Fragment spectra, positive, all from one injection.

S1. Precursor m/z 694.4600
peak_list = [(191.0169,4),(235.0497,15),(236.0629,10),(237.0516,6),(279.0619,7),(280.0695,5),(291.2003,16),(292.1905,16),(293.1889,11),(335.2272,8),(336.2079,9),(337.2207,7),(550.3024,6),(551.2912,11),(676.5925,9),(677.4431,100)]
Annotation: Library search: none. Ranked ion formulas (unconfirmed): C35H69NO10P+ 0.24. RT = 948 s

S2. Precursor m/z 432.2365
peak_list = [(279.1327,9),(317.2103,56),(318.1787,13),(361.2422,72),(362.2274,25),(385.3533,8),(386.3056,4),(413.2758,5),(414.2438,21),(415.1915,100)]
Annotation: Ion formula probably C24H34NO6+. A better scan would help confirm this. Some main peaks are unassigned, so the spectrum may be mixed. RT = 945 s

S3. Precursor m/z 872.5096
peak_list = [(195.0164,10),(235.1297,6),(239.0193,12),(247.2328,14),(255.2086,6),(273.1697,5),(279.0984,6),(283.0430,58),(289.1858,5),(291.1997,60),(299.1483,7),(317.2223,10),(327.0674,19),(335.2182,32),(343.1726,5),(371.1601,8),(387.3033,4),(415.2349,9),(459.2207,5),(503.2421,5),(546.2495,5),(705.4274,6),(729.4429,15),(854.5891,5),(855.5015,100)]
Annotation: Ion formula probably C48H74NO13+. A better scan would help confirm this. RT = 944 s.
Annotated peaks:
235.1297 C14H19O3+
239.0193 C10H7O7+
255.2086 C19H27+
273.1697 C14H25O5+
279.0984 C18H15O3+
283.0430 C12H11O8+
299.1483 C15H23O6+
317.2223 C24H29+
335.2182 C20H31O4+
371.1601 C25H23O3+
387.3033 C29H39+
503.2421 C24H39O11+
546.2495 C25H40NO12+

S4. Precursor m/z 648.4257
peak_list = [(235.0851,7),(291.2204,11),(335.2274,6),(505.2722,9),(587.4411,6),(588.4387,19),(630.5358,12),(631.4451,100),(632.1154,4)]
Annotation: The ion is C33H62NO11+. A better scan would help confirm this. Some main peaks are unassigned, so the spectrum may be mixed. RT = 948 s

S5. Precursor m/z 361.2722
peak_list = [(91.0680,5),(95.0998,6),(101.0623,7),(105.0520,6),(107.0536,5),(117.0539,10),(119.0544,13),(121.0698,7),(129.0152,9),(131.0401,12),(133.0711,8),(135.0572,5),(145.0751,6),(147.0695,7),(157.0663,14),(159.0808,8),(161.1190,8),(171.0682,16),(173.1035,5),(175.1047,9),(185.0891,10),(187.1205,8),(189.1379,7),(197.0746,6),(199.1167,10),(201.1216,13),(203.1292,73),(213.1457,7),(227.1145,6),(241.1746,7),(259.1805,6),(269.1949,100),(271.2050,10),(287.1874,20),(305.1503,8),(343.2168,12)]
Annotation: Ion formula probably C23H37O3+. A better scan would help confirm this. Some main peaks are unassigned, so the spectrum may be mixed. RT = 947 s

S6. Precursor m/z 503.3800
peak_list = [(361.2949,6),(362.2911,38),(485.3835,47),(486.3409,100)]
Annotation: Ion formula probably C30H51N2O4+. A better scan would help confirm this. RT = 929 s

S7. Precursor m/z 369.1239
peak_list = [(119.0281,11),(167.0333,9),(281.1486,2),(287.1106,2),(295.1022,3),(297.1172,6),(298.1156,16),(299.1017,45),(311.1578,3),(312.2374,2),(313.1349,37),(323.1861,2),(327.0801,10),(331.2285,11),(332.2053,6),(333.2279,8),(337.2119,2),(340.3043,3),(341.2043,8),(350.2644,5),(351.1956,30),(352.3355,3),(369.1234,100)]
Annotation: The ion is C21H22O4P+. A better scan would help confirm this. RT = 939 s

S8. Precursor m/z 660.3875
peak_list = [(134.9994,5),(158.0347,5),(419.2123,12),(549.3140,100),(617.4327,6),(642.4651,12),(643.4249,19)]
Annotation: Likely formula C40H50O7 ([M+NH4]+, ion C40H54NO7+). Likely class: Benzene and substituted derivatives. A better scan would help confirm this. RT = 940 s.
Possible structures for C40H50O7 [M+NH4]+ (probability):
CCCCOCC(O)COc1ccc(C(C)(C)c2ccc(OCC(O)COc3ccc(C(C)(C)c4ccc(O)cc4)cc3)cc2)cc1 (in silico) 15%
not listed 85%
Annotated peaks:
549.3140 C34H45O6+ (C6H9NO lost)

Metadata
Sample origin: Homo sapiens
Instrument: LTQ Orbitrap Velos
Study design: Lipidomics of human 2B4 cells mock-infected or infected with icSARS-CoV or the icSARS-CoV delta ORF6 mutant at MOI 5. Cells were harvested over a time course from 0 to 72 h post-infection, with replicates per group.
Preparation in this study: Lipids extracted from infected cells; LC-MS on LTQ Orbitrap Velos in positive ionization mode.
Dose: MOI 5
Treatment: mock infection
Material: cells
Time: 60 h post-infection
Strain: 2B4
Method: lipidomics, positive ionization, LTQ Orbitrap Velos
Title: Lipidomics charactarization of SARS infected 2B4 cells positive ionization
